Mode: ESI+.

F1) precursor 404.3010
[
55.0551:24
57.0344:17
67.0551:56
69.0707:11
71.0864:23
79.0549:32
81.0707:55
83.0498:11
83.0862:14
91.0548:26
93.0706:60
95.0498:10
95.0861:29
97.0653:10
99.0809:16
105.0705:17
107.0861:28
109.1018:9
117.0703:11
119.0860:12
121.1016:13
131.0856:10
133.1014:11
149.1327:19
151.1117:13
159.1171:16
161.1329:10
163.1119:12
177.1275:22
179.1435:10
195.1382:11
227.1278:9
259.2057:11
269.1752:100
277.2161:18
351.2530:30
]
Likely formula C21H38O6 ([M+NH4]+, ion C21H42NO6+). (p = 0.96). Collision energy 27.5.
Annotated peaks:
- m/z 351.2530 C21H35O4+ (loss of 2 H2O + NH3)
- m/z 277.2161 C18H29O2+
- m/z 259.2057 C18H27O+
- m/z 195.1382 C12H19O2+
- m/z 179.1435 C12H19O+
- m/z 177.1275 C12H17O+
- m/z 163.1119 C11H15O+
- m/z 161.1329 C12H17+
- m/z 159.1171 C12H15+
- m/z 151.1117 C10H15O+
- m/z 149.1327 C11H17+
- m/z 133.1014 C10H13+
- m/z 131.0856 C10H11+
- m/z 121.1016 C9H13+
- m/z 119.0860 C9H11+
- m/z 117.0703 C9H9+
- m/z 109.1018 C8H13+
- m/z 107.0861 C8H11+
- m/z 105.0705 C8H9+
- m/z 99.0809 C6H11O+
- m/z 97.0653 C6H9O+
- m/z 95.0861 C7H11+
- m/z 95.0498 C6H7O+
- m/z 93.0706 C7H9+
- m/z 91.0548 C7H7+
- m/z 83.0862 C6H11+
- m/z 83.0498 C5H7O+
- m/z 81.0707 C6H9+
- m/z 79.0549 C6H7+
- m/z 71.0864 C5H11+
- m/z 69.0707 C5H9+
- m/z 67.0551 C5H7+
- m/z 57.0344 C3H5O+
- m/z 55.0551 C4H7+

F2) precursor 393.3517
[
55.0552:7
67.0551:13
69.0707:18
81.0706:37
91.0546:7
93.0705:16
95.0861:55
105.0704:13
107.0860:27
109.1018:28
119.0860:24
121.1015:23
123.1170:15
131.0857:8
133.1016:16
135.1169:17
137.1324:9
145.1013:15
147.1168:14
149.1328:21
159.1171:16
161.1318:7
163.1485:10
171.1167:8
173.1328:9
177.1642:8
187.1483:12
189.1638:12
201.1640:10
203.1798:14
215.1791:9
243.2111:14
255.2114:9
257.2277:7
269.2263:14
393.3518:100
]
Ion formula probably C29H45+. (p = 0.86). Collision energy 27.5.
Annotated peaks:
- m/z 393.3518 C29H45+ precursor
- m/z 269.2263 C20H29+
- m/z 257.2277 C19H29+
- m/z 255.2114 C19H27+
- m/z 243.2111 C18H27+
- m/z 215.1791 C16H23+
- m/z 203.1798 C15H23+
- m/z 201.1640 C15H21+
- m/z 189.1638 C14H21+
- m/z 187.1483 C14H19+
- m/z 177.1642 C13H21+
- m/z 173.1328 C13H17+
- m/z 171.1167 C13H15+
- m/z 163.1485 C12H19+
- m/z 159.1171 C12H15+
- m/z 149.1328 C11H17+
- m/z 147.1168 C11H15+
- m/z 145.1013 C11H13+
- m/z 137.1324 C10H17+
- m/z 135.1169 C10H15+
- m/z 133.1016 C10H13+
- m/z 131.0857 C10H11+
- m/z 123.1170 C9H15+
- m/z 121.1015 C9H13+
- m/z 119.0860 C9H11+
- m/z 109.1018 C8H13+
- m/z 107.0860 C8H11+
- m/z 105.0704 C8H9+
- m/z 95.0861 C7H11+
- m/z 93.0705 C7H9+
- m/z 91.0546 C7H7+
- m/z 81.0706 C6H9+
- m/z 69.0707 C5H9+
- m/z 67.0551 C5H7+
- m/z 55.0552 C4H7+

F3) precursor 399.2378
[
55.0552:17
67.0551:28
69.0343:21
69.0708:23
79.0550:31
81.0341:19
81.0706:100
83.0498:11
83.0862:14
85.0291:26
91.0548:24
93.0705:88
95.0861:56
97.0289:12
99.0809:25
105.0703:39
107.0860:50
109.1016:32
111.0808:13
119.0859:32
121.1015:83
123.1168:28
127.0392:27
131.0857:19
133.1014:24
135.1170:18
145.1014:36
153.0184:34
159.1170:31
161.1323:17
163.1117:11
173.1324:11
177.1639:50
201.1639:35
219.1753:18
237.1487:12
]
Likely formula C21H34O7 ([M+H]+, ion C21H35O7+). (p = 0.74). Collision energy 27.5.
Annotated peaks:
- m/z 237.1487 C14H21O3+
- m/z 219.1753 C15H23O+
- m/z 201.1639 C15H21+
- m/z 177.1639 C13H21+
- m/z 173.1324 C13H17+
- m/z 163.1117 C11H15O+
- m/z 161.1323 C12H17+
- m/z 159.1170 C12H15+
- m/z 153.0184 C7H5O4+
- m/z 145.1014 C11H13+
- m/z 135.1170 C10H15+
- m/z 133.1014 C10H13+
- m/z 131.0857 C10H11+
- m/z 127.0392 C6H7O3+
- m/z 123.1168 C9H15+
- m/z 121.1015 C9H13+
- m/z 119.0859 C9H11+
- m/z 111.0808 C7H11O+
- m/z 109.1016 C8H13+
- m/z 107.0860 C8H11+
- m/z 105.0703 C8H9+
- m/z 99.0809 C6H11O+
- m/z 97.0289 C5H5O2+
- m/z 95.0861 C7H11+
- m/z 93.0705 C7H9+
- m/z 91.0548 C7H7+
- m/z 85.0291 C4H5O2+
- m/z 83.0862 C6H11+
- m/z 83.0498 C5H7O+
- m/z 81.0706 C6H9+
- m/z 81.0341 C5H5O+
- m/z 79.0550 C6H7+
- m/z 69.0708 C5H9+
- m/z 69.0343 C4H5O+
- m/z 67.0551 C5H7+
- m/z 55.0552 C4H7+

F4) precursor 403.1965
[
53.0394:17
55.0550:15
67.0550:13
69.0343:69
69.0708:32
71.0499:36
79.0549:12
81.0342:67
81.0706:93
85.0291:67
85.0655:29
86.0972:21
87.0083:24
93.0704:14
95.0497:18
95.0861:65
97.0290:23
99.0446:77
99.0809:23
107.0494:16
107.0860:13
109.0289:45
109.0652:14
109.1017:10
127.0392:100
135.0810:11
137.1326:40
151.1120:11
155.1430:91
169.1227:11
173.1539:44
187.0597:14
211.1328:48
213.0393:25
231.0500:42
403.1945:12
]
Low-mass fragments fit 173.1539 C10H21O2+, 169.1227 C10H17O2+, 155.1430 C10H19O+, 151.1120 C10H15O+, 137.1326 C10H17+, 135.0810 C9H11O+, 127.0392 C6H7O3+, 109.1017 C8H13+, 109.0652 C7H9O+, 109.0289 C6H5O2+, 107.0860 C8H11+, 107.0494 C7H7O+, 99.0809 C6H11O+, 99.0446 C5H7O2+, 97.0290 C5H5O2+, 95.0861 C7H11+, 95.0497 C6H7O+, 93.0704 C7H9+, 87.0083 C3H3O3+, 85.0655 C5H9O+, 85.0291 C4H5O2+, 81.0706 C6H9+, 79.0549 C6H7+. Formula: undetermined. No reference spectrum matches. Collision energy 27.5.

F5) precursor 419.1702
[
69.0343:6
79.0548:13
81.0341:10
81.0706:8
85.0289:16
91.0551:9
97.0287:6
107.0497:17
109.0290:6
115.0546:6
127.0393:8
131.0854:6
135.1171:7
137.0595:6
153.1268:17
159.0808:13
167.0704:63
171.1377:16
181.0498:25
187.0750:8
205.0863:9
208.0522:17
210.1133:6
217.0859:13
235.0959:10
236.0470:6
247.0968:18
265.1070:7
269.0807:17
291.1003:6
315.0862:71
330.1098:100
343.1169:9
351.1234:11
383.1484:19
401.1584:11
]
[M+H]+ of C22H26O8; probably syringaresinol, COc1cc(C2OCC3C(c4cc(OC)c(O)c(OC)c4)OCC23)cc(OC)c1O or a near isomer. (p = 0.75). Collision energy 27.5.
Annotated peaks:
- m/z 351.1234 C21H19O5+ (loss of CH8O3)
- m/z 330.1098 C18H18O6+•
- m/z 315.0862 C17H15O6+
- m/z 269.0807 C16H13O4+
- m/z 265.1070 C14H17O5+
- m/z 247.0968 C14H15O4+
- m/z 217.0859 C13H13O3+
- m/z 208.0522 C14H8O2+•
- m/z 205.0863 C12H13O3+
- m/z 187.0750 C12H11O2+
- m/z 181.0498 C9H9O4+
- m/z 171.1377 C10H19O2+
- m/z 167.0704 C9H11O3+
- m/z 159.0808 C11H11O+
- m/z 153.1268 C10H17O+
- m/z 137.0595 C8H9O2+
- m/z 135.1171 C10H15+
- m/z 131.0854 C10H11+
- m/z 127.0393 C6H7O3+
- m/z 115.0546 C9H7+
- m/z 109.0290 C6H5O2+
- m/z 107.0497 C7H7O+
- m/z 97.0287 C5H5O2+
- m/z 91.0551 C7H7+
- m/z 85.0289 C4H5O2+
- m/z 81.0706 C6H9+
- m/z 81.0341 C5H5O+
- m/z 79.0548 C6H7+
- m/z 69.0343 C4H5O+
Possible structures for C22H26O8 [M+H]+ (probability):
- syringaresinol, COc1cc(C2OCC3C(c4cc(OC)c(O)c(OC)c4)OCC23)cc(OC)c1O: 47%
- other: 53%

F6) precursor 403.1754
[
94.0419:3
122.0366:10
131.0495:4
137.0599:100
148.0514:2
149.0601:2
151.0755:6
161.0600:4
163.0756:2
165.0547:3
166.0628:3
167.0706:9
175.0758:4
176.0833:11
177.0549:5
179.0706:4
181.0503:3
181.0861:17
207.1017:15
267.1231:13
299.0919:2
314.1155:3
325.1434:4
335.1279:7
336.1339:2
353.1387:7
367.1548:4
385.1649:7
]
Likely formula C22H26O7 ([M+H]+, ion C22H27O7+). Likely class: Furanoid lignans. (p = 1.00). Collision energy 27.5.
Annotated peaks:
- m/z 385.1649 C22H25O6+ (loss of H2O)
- m/z 367.1548 C22H23O5+ (loss of 2 H2O)
- m/z 353.1387 C21H21O5+ (loss of CH6O2)
- m/z 335.1279 C21H19O4+ (loss of CH8O3)
- m/z 325.1434 C20H21O4+ (loss of C2H6O3)
- m/z 267.1231 C14H19O5+
- m/z 207.1017 C12H15O3+
- m/z 181.0861 C10H13O3+
- m/z 179.0706 C10H11O3+
- m/z 177.0549 C10H9O3+
- m/z 176.0833 C11H12O2+•
- m/z 175.0758 C11H11O2+
- m/z 167.0706 C9H11O3+
- m/z 151.0755 C9H11O2+
- m/z 137.0599 C8H9O2+
- m/z 122.0366 C7H6O2+•
Possible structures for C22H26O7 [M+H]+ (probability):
- COc1cc(CC2C(=O)OCC2Cc2cc(OC)c(OC)c(OC)c2)ccc1O: 28%
- other: 72%

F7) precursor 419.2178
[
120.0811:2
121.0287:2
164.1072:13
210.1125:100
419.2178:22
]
Ion formula probably C22H31N2O6+. (p = 0.87). Collision energy 27.5.
Annotated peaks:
- m/z 419.2178 C22H31N2O6+ precursor
- m/z 210.1125 C11H16NO3+
- m/z 164.1072 C10H14NO+

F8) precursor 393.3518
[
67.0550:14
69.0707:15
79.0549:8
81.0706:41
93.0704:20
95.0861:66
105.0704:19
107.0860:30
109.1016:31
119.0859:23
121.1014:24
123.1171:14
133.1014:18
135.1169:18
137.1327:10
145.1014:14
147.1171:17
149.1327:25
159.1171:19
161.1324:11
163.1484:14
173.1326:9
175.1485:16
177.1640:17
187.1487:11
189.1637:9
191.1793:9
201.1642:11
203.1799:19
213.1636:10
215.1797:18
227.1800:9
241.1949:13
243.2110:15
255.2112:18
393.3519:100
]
Ion formula probably C29H45+. (p = 0.86). Collision energy 27.5.
Annotated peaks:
- m/z 393.3519 C29H45+ precursor
- m/z 255.2112 C19H27+
- m/z 243.2110 C18H27+
- m/z 241.1949 C18H25+
- m/z 227.1800 C17H23+
- m/z 215.1797 C16H23+
- m/z 213.1636 C16H21+
- m/z 203.1799 C15H23+
- m/z 201.1642 C15H21+
- m/z 191.1793 C14H23+
- m/z 189.1637 C14H21+
- m/z 187.1487 C14H19+
- m/z 177.1640 C13H21+
- m/z 175.1485 C13H19+
- m/z 173.1326 C13H17+
- m/z 163.1484 C12H19+
- m/z 161.1324 C12H17+
- m/z 159.1171 C12H15+
- m/z 149.1327 C11H17+
- m/z 147.1171 C11H15+
- m/z 145.1014 C11H13+
- m/z 137.1327 C10H17+
- m/z 135.1169 C10H15+
- m/z 133.1014 C10H13+
- m/z 123.1171 C9H15+
- m/z 121.1014 C9H13+
- m/z 119.0859 C9H11+
- m/z 109.1016 C8H13+
- m/z 107.0860 C8H11+
- m/z 105.0704 C8H9+
- m/z 95.0861 C7H11+
- m/z 93.0704 C7H9+
- m/z 81.0706 C6H9+
- m/z 79.0549 C6H7+
- m/z 69.0707 C5H9+
- m/z 67.0550 C5H7+

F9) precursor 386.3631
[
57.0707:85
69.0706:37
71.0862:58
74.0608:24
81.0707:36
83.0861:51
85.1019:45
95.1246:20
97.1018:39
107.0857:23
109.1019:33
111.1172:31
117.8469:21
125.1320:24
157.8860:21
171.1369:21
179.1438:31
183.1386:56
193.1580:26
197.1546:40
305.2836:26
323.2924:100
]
Ion formula C23H48NO3+; adduct and structure open. (p = 0.99). Collision energy 27.5.
Annotated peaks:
- m/z 305.2836 C21H37O+ (loss of C2H11NO2)
- m/z 197.1546 C12H21O2+
- m/z 183.1386 C11H19O2+
- m/z 179.1438 C12H19O+
- m/z 125.1320 C9H17+
- m/z 111.1172 C8H15+
- m/z 109.1019 C8H13+
- m/z 107.0857 C8H11+
- m/z 97.1018 C7H13+
- m/z 85.1019 C6H13+
- m/z 83.0861 C6H11+
- m/z 81.0707 C6H9+
- m/z 71.0862 C5H11+
- m/z 69.0706 C5H9+
- m/z 57.0707 C4H9+

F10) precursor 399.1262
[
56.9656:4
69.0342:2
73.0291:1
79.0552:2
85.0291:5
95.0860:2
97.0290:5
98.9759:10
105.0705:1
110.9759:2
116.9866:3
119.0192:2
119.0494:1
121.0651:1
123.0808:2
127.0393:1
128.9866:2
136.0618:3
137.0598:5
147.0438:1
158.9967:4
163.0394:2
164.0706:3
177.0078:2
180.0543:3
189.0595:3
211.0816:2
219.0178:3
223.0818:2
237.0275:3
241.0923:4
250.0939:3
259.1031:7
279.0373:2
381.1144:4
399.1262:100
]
Low-mass fragments fit 136.0618 C5H6N5+, 127.0393 C6H7O3+, 123.0808 C8H11O+, 121.0651 C8H9O+, 105.0705 C8H9+, 97.0290 C5H5O2+, 95.0860 C7H11+, 85.0291 C4H5O2+, 73.0291 C3H5O2+. Formula: undetermined. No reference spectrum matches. Collision energy 27.5.

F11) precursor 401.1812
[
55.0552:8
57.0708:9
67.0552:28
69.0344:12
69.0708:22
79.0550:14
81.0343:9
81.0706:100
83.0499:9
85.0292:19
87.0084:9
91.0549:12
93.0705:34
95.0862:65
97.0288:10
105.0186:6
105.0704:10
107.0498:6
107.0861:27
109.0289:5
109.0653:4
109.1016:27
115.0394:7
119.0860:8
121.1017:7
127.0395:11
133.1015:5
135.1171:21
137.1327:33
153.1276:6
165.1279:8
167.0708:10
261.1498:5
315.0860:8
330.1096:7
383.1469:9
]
Likely formula C19H28O9 ([M+H]+, ion C19H29O9+). (p = 0.88). Collision energy 27.5.
Annotated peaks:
- m/z 261.1498 C16H21O3+
- m/z 167.0708 C9H11O3+
- m/z 165.1279 C11H17O+
- m/z 153.1276 C10H17O+
- m/z 137.1327 C10H17+
- m/z 135.1171 C10H15+
- m/z 133.1015 C10H13+
- m/z 127.0395 C6H7O3+
- m/z 121.1017 C9H13+
- m/z 119.0860 C9H11+
- m/z 115.0394 C5H7O3+
- m/z 109.1016 C8H13+
- m/z 109.0653 C7H9O+
- m/z 109.0289 C6H5O2+
- m/z 107.0861 C8H11+
- m/z 107.0498 C7H7O+
- m/z 105.0704 C8H9+
- m/z 105.0186 C3H5O4+
- m/z 97.0288 C5H5O2+
- m/z 95.0862 C7H11+
- m/z 93.0705 C7H9+
- m/z 91.0549 C7H7+
- m/z 87.0084 C3H3O3+
- m/z 85.0292 C4H5O2+
- m/z 83.0499 C5H7O+
- m/z 81.0706 C6H9+
- m/z 81.0343 C5H5O+
- m/z 79.0550 C6H7+
- m/z 69.0708 C5H9+
- m/z 69.0344 C4H5O+
- m/z 67.0552 C5H7+
- m/z 57.0708 C4H9+
- m/z 55.0552 C4H7+

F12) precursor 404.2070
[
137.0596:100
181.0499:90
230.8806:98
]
Ion formula probably C22H30NO6+. (p = 0.89). Collision energy 27.5.
Annotated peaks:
- m/z 181.0499 C9H9O4+
- m/z 137.0596 C8H9O2+

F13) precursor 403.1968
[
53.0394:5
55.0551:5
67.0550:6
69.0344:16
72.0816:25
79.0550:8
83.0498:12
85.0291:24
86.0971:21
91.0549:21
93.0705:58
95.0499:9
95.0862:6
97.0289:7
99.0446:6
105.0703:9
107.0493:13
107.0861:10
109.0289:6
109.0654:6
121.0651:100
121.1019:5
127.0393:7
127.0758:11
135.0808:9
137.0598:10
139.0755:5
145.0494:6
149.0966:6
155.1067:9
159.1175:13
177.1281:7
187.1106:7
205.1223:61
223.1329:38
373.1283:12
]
Neutral losses: C6H12O6 to 223.1329. Low-mass fragments fit 159.1175 C12H15+, 155.1067 C9H15O2+, 149.0966 C10H13O+, 135.0808 C9H11O+, 127.0758 C7H11O2+, 127.0393 C6H7O3+, 121.1019 C9H13+, 121.0651 C8H9O+, 109.0654 C7H9O+, 109.0289 C6H5O2+, 107.0861 C8H11+, 107.0493 C7H7O+, 105.0703 C8H9+, 99.0446 C5H7O2+, 97.0289 C5H5O2+, 95.0862 C7H11+, 93.0705 C7H9+, 91.0549 C7H7+, 86.0971 C5H12N+, 85.0291 C4H5O2+, 83.0498 C5H7O+. Formula: undetermined. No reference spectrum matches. Collision energy 27.5.

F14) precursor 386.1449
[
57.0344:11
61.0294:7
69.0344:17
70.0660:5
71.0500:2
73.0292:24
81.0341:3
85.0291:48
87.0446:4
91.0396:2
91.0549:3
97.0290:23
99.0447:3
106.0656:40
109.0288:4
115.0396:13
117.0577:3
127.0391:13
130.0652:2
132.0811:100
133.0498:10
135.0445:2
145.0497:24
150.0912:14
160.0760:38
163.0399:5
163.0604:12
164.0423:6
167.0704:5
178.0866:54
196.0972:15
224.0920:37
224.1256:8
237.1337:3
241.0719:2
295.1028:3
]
Ion formula probably C17H24NO9+. (p = 0.63). Collision energy 27.5.
Annotated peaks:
- m/z 224.0920 C11H14NO4+
- m/z 196.0972 C10H14NO3+
- m/z 178.0866 C10H12NO2+
- m/z 167.0704 C9H11O3+
- m/z 163.0604 C6H11O5+
- m/z 163.0399 C9H7O3+
- m/z 160.0760 C10H10NO+
- m/z 150.0912 C9H12NO+
- m/z 145.0497 C6H9O4+
- m/z 133.0498 C5H9O4+
- m/z 132.0811 C9H10N+
- m/z 127.0391 C6H7O3+
- m/z 115.0396 C5H7O3+
- m/z 106.0656 C7H8N+
- m/z 97.0290 C5H5O2+
- m/z 85.0291 C4H5O2+
- m/z 73.0292 C3H5O2+
- m/z 70.0660 C4H8N+
- m/z 69.0344 C4H5O+
- m/z 61.0294 C2H5O2+
- m/z 57.0344 C3H5O+

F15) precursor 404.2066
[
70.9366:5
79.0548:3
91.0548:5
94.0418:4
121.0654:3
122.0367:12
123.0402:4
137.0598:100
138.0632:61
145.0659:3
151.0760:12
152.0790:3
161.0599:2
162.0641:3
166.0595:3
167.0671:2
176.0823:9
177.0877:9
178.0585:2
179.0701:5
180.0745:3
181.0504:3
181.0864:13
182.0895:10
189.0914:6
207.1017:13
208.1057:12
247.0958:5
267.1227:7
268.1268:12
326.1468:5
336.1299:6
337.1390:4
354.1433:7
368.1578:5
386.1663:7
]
Likely formula C22H26O6 ([M+NH4]+, ion C22H30NO6+). (p = 0.80). Collision energy 27.5.
Annotated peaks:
- m/z 267.1227 C14H19O5+
- m/z 207.1017 C12H15O3+
- m/z 189.0914 C12H13O2+
- m/z 181.0864 C10H13O3+
- m/z 179.0701 C10H11O3+
- m/z 151.0760 C9H11O2+
- m/z 137.0598 C8H9O2+
- m/z 122.0367 C7H6O2+•
- m/z 91.0548 C7H7+

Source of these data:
Species named by the depositors: Forsythia viridissima
Acquired on: Q Exactive
Dataset: Reference metabolome of Forsythia viridissima, several tissues, redundant spectra removed
